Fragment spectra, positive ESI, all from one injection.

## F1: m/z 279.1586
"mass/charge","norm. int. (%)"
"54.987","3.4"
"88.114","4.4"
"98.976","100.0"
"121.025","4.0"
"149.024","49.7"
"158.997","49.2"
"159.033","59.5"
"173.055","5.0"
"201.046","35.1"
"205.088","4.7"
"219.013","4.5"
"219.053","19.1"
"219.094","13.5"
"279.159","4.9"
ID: Likely calcium adduct ion: CaC10H27N2O4+. RT = 8.3 min

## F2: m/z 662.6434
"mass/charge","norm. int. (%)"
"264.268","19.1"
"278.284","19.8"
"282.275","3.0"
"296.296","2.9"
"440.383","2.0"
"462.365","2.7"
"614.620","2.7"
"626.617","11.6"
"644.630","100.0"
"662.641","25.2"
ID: Ion formula probably C43H84NO3+. This scan alone may not settle the call. RT = 8.6 min

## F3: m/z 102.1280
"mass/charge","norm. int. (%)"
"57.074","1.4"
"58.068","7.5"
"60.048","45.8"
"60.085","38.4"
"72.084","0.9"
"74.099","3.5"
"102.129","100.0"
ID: Ion formula probably C6H16N+. RT = 8.9 min

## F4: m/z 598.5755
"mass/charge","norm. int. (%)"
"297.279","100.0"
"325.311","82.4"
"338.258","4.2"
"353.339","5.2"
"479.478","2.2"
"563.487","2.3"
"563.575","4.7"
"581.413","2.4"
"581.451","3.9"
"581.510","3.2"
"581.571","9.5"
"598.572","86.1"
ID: Ranked ion formulas (unconfirmed): C37H76NO4+ (48% of fragment height). Assuming C37H76NO4+: main product ions: 325.311 C21H41O2+, 297.279 C19H37O2+. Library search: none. RT = 9.3 min

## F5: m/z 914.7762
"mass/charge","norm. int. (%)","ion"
"597.486","15.2","C39H65O4+"
"599.503","10.4","C39H67O4+"
"601.518","7.9","C39H69O4+"
"861.731","3.3",""
"879.742","100.0","C57H99O6+ (loss of H2O + NH3)"
"914.774","39.8","C57H104NO7+ precursor"
ID: Ion formula probably C57H104NO7+. RT = 9.0 min

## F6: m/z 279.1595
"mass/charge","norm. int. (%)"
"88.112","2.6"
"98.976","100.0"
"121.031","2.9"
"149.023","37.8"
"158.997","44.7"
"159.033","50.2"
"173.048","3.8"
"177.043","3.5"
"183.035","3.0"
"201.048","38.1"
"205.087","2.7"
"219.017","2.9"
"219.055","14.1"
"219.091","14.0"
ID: Likely calcium adduct ion: CaC10H27N2O4+. RT = 9.0 min

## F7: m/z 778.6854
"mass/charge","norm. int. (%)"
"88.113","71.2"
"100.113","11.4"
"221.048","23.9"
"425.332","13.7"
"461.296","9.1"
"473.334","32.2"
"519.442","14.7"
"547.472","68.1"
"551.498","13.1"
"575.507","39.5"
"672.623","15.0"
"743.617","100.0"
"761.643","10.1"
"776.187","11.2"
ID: Ion formula probably C48H92NO6+. RT = 8.8 min

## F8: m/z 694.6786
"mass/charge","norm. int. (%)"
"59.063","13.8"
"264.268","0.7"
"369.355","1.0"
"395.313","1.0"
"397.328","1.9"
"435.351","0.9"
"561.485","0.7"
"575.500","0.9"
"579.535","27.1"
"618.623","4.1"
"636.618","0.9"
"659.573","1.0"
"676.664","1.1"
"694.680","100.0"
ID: Likely inorganic or metal-containing ion. RT = 8.7 min

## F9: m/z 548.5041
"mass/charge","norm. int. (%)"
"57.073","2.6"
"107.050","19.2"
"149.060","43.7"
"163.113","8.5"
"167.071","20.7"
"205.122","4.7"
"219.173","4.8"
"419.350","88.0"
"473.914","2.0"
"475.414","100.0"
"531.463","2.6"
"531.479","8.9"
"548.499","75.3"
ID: Small ions: 163.113 C11H15O+, 107.050 C7H7O+. No formula scored well. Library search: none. RT = 8.2 min

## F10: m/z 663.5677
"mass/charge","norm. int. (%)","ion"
"135.116","2.1",""
"147.117","3.3",""
"161.133","3.3",""
"179.142","2.5",""
"243.210","2.0",""
"277.215","15.4","C18H29O2+"
"295.226","26.0","C18H31O3+"
"369.350","100.0","C27H45+"
"495.267","2.9",""
"551.325","2.1",""
"607.389","2.1",""
"663.565","37.7","C45H75O3+ precursor"
ID: Likely formula C45H74O3 ([M+H]+, ion C45H75O3+). Class: Steroids and steroid derivatives. RT = 9.5 min.
Candidates for C45H74O3 [M+H]+, with the chance of each: CCCCCc1oc(CCCCCCC(=O)OC2CCC3(C)C(=CCC4C3CCC3(C)C(C(C)CCCC(C)C)CCC43)C2)c(C)c1C, p=14% | other, p=86%

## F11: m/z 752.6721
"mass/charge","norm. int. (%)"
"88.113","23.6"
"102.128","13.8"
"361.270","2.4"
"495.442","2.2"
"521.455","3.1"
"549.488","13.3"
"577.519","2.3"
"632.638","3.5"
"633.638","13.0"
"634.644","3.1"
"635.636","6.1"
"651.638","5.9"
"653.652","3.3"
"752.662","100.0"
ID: Ion formula probably C46H90NO6+. RT = 8.8 min

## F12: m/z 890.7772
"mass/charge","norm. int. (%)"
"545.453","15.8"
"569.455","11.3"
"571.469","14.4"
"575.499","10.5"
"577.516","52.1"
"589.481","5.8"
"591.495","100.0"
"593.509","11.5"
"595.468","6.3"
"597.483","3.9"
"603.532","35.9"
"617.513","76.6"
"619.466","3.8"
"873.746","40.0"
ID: Ion formula probably C55H104NO7+. This scan alone may not settle the call. RT = 9.6 min

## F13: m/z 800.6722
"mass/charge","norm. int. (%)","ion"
"161.132","3.4","C12H17+"
"184.072","3.1",""
"501.392","16.2","C30H54NaO4+"
"527.406","23.7","C32H56NaO4+"
"577.516","68.3","C35H70NaO4+"
"800.671","100.0","C48H91NNaO6+ precursor"
ID: Ion formula probably C48H91NNaO6+. This ion alone may not settle the call. RT = 9.6 min

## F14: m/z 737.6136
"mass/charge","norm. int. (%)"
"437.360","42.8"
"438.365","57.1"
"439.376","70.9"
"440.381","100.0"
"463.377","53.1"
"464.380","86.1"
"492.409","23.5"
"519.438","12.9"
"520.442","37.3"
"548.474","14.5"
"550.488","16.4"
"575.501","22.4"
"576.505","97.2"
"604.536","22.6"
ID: Ion formula probably C47H81N2O4+. This ion alone may not settle the call. RT = 9.3 min

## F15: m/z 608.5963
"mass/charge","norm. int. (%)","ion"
"224.237","3.7",""
"236.238","37.9","C16H30N+"
"250.252","6.5","C17H32N+"
"254.247","5.1","C16H32NO+"
"560.578","2.7",""
"572.569","10.6",""
"590.585","100.0","C39H76NO2+ (loss of H2O)"
"608.598","23.6","C39H78NO3+ precursor"
ID: A weak lead: Cer 39:1;O2, C39H77NO3, [M+H]+. RT = 8.3 min

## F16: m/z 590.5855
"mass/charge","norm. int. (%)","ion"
"185.084","1.3",""
"200.240","3.0",""
"224.235","3.4",""
"236.237","27.1","C16H30N+"
"247.213","1.8",""
"250.259","5.1",""
"254.242","4.0",""
"268.265","1.1","C17H34NO+"
"370.356","2.7",""
"371.369","1.3",""
"560.584","4.4",""
"572.576","8.2","C39H74NO+ (loss of H2O)"
"573.414","2.2",""
"590.584","100.0","C39H76NO2+ precursor"
ID: A weak lead: Cer 39:1;O2, C39H77NO3, [M+H-H2O]+. This ion alone may not settle the call. RT = 8.3 min

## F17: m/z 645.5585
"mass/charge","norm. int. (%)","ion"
"135.117","2.7",""
"147.118","3.6",""
"149.135","2.6",""
"161.133","4.1","C12H17+"
"175.148","3.7",""
"233.228","2.6",""
"243.212","3.9",""
"247.247","2.3",""
"277.215","7.0","C18H29O2+"
"287.269","2.4",""
"367.338","13.8","C27H43+"
"369.352","100.0","C27H45+"
"463.389","2.6",""
"645.561","88.6","C45H73O2+ precursor"
ID: A weak lead: CE 18:4, C45H72O2, [M+H]+. RT = 9.1 min

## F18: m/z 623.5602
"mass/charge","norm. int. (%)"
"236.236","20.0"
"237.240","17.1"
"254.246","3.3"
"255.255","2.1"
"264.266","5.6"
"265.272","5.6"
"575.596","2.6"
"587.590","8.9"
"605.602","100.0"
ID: Composition C39H75O5+; not identified further. Much of the strong signal is not assigned to this ion. RT = 8.5 min

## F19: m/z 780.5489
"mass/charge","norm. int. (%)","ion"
"88.112","1.2","C5H14N+"
"146.982","1.2","C2H5NaO4P+"
"184.072","3.7",""
"475.329","0.9",""
"507.403","0.7",""
"548.490","0.9",""
"549.475","0.6",""
"575.499","1.3",""
"597.481","7.5",""
"639.584","0.6","C40H80O3P+ (loss of C2NNaO5)"
"721.478","10.9","C39H71NaO8P+ (loss of C3H9N)"
"745.607","1.2",""
"745.641","1.1",""
"780.547","100.0","C42H80NNaO8P+ precursor"
ID: Probably PC 34:2, C42H80NO8P, as [M+Na]+. This ion alone may not settle the call. RT = 8.8 min

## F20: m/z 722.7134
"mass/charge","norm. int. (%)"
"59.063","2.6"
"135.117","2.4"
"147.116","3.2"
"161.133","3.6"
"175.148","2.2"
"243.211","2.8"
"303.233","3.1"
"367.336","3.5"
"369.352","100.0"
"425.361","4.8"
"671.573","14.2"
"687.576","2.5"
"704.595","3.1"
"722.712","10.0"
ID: Ranked ion formulas (unconfirmed): C50H92NO+ (53% of fragment height). The first would be C50H88O as [M+NH4]+. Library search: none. RT = 9.1 min

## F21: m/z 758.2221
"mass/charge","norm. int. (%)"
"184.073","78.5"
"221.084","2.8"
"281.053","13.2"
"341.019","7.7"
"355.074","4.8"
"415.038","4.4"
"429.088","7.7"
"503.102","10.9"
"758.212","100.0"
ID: Likely siloxane background ion. RT = 8.6 min

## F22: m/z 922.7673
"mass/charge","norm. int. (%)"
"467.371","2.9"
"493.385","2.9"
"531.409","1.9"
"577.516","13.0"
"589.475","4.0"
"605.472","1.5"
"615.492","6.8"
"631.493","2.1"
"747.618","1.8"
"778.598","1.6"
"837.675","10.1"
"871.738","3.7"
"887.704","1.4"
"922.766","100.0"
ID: Ion formula probably C55H104NO9+. RT = 8.8 min

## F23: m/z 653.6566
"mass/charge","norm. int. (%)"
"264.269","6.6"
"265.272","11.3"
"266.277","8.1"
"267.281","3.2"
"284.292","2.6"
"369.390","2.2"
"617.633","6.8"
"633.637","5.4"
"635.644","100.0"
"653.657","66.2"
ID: Ranked ion formulas (unconfirmed): C41H85N2O3+ (53% of fragment height). The first would be C41H84N2O3 as [M+H]+. Assuming C41H85N2O3+: assigned ions: 635.644 C41H83N2O2+, 617.633 C41H81N2O+, 264.269 C18H34N+. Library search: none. RT = 8.9 min

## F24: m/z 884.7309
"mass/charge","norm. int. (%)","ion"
"88.113","2.1",""
"184.073","1.8",""
"549.484","3.1",""
"573.486","21.5","C37H65O4+"
"575.502","39.1","C37H67O4+"
"577.520","3.9","C37H69O4+"
"597.491","1.5",""
"599.502","3.7","C39H67O4+"
"601.515","2.6",""
"611.465","1.4",""
"625.506","2.1","C37H69O7+"
"849.678","1.4",""
"867.704","14.8","C55H95O7+ (loss of NH3)"
"884.741","100.0","C55H98NO7+ precursor"
ID: Ion formula probably C55H98NO7+. RT = 9.6 min

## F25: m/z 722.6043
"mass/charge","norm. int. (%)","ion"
"147.116","2.3",""
"161.135","2.6",""
"243.213","3.0",""
"301.212","3.4",""
"319.226","3.7",""
"337.238","3.3",""
"369.351","100.0","C27H45+"
"370.357","7.9",""
"371.360","7.0",""
"669.558","2.5",""
"687.572","7.7","C47H75O3+ (loss of H2O + NH3)"
"705.500","5.5",""
"705.587","4.7","C47H77O4+ (loss of NH3)"
"722.609","37.0","C47H80NO4+ precursor"
ID: Likely formula C47H76O4 ([M+NH4]+, ion C47H80NO4+). RT = 8.8 min

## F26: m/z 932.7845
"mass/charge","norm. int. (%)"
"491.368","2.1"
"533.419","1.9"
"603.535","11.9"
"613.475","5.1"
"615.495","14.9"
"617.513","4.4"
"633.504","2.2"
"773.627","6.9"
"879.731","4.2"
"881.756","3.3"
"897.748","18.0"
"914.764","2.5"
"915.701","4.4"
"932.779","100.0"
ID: Neutral losses: H2O + NH3 to 897.748. No formula scored well. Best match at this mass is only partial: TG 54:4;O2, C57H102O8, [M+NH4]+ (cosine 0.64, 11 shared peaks). RT = 8.9 min

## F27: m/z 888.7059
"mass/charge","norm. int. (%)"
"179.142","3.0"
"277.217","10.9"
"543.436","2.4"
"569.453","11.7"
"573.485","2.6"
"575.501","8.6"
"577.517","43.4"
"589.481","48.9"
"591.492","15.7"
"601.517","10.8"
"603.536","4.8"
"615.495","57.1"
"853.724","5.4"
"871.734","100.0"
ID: Composition C57H94NO6+; not identified further. This scan alone may not settle the call. RT = 9.4 min

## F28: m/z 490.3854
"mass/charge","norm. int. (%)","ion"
"83.089","5.8",""
"88.115","2.0",""
"100.113","90.9","C6H14N+"
"149.023","3.8","C8H5O3+"
"391.295","6.4",""
"490.387","100.0","C30H52NO4+ precursor"
ID: Likely formula C30H51NO4 ([M+H]+, ion C30H52NO4+). RT = 8.9 min

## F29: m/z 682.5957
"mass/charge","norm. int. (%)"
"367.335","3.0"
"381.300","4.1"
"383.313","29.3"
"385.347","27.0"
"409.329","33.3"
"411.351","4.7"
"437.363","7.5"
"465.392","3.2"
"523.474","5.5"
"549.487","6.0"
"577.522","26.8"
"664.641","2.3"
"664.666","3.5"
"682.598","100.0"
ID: Ion formula probably C41H80NO6+. This scan alone may not settle the call. RT = 8.9 min

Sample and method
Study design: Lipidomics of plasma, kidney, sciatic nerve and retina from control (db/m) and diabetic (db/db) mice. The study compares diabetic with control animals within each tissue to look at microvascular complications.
Sample: run type: pooled QC
Study: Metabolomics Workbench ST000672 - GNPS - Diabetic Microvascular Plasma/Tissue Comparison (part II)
